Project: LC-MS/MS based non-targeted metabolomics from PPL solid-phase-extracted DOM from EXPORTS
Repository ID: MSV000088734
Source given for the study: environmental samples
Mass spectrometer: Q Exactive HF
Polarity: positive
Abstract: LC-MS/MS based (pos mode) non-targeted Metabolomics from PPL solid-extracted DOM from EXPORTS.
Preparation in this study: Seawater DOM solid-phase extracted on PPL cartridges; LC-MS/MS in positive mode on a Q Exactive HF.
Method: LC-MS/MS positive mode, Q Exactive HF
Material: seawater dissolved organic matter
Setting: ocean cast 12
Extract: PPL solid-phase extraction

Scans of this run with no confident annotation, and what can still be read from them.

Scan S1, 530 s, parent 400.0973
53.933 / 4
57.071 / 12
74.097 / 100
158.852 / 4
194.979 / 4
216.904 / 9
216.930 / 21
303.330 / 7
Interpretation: Formula candidates: C16H19FN3O6S+, score 0.08. Fragments with one fitting formula: 74.097 C4H12N+.

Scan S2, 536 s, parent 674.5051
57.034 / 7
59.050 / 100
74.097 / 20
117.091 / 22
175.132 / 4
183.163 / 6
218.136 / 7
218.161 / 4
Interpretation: Likely PPG (11), CC(O)COC(C)COC(C)COC(C)COC(C)COC(C)COC(C)COC(C)COC(C)COC(C)COC(C)CO (C33H68O12, [M+NH4]+). Class: Organooxygen compounds.
Peaks: 117.091 C6H13O2+; 59.050 C3H7O+; 57.034 C3H5O+
Ranked candidates for C33H68O12 [M+NH4]+: PPG (11), CC(O)COC(C)COC(C)COC(C)COC(C)COC(C)COC(C)COC(C)COC(C)COC(C)COC(C)CO (0.87); not listed (0.13)

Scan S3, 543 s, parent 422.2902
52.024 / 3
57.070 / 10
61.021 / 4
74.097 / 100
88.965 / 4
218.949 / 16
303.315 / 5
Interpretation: Tentative composition C24H40NO5+. A better scan would help confirm this.
Peaks: 74.097 C4H12N+; 57.070 C4H9+

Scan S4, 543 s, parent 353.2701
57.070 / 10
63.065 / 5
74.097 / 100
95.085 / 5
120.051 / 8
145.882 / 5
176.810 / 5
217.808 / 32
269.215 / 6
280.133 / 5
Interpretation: Fragments with one fitting formula: 95.085 C7H11+, 74.097 C4H12N+, 57.070 C4H9+.

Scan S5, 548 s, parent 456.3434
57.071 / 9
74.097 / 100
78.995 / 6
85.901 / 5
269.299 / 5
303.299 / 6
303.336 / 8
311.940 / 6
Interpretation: Formula candidates: C24H46N3O5+, score 0.12. Fragments with one fitting formula: 74.097 C4H12N+.

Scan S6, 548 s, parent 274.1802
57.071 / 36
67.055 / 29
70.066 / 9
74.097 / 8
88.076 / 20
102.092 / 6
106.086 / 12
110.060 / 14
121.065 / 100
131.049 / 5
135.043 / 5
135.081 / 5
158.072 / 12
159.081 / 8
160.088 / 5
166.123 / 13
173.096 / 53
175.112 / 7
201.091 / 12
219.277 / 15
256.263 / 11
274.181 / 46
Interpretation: C17H24NO2+; most likely C17H23NO2 as [M+H]+. No structure assigned. Class: Phenol ethers.
Peaks: 274.181 C17H24NO2+ precursor; 175.112 C12H15O+ (loss of C5H9NO); 173.096 C12H13O+; 166.123 C10H16NO+; 159.081 C11H11O+; 158.072 C11H10O+•; 135.081 C9H11O+; 131.049 C9H7O+; 121.065 C8H9O+; 110.060 C6H8NO+; 106.086 C4H12NO2+; 102.092 C5H12NO+; 88.076 C4H10NO+; 74.097 C4H12N+; 70.066 C4H8N+; 67.055 C5H7+; 57.071 C4H9+
Ranked candidates for C17H23NO2 [M+H]+: 6-(4-methoxyphenyl)-N-(2-methylpropyl)hexa-3,5-dienamide, COc1ccc(C=CC=CCC(=O)NCC(C)C)cc1 (0.39); not listed (0.61)

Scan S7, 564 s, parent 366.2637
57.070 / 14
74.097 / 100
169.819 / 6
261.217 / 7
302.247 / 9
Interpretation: C21H36NO4+; most likely C21H35NO4 as [M+H]+. No structure assigned.
Peaks: 74.097 C4H12N+; 57.070 C4H9+

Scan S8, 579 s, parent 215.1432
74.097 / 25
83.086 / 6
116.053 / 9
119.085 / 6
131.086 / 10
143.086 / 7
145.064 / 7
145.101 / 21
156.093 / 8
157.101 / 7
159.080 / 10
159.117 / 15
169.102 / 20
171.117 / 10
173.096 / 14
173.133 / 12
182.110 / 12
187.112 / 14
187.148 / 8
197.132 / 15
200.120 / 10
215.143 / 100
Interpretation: The ion is C15H19O+.
Peaks: 215.143 C15H19O+ precursor; 200.120 C14H16O+•; 197.132 C15H17+ (loss of H2O); 187.148 C14H19+ (loss of CO); 187.112 C13H15O+ (loss of C2H4); 182.110 C14H14+•; 173.133 C13H17+ (loss of C2H2O); 173.096 C12H13O+ (loss of C3H6); 171.117 C13H15+ (loss of C2H4O); 169.102 C13H13+ (loss of C2H6O); 159.117 C12H15+ (loss of C3H4O); 159.080 C11H11O+ (loss of C4H8); 157.101 C12H13+ (loss of C3H6O); 145.101 C11H13+ (loss of C4H6O); 145.064 C10H9O+ (loss of C5H10); 143.086 C11H11+ (loss of C4H8O); 131.086 C10H11+ (loss of C5H8O); 119.085 C9H11+ (loss of C6H8O); 83.086 C6H11+
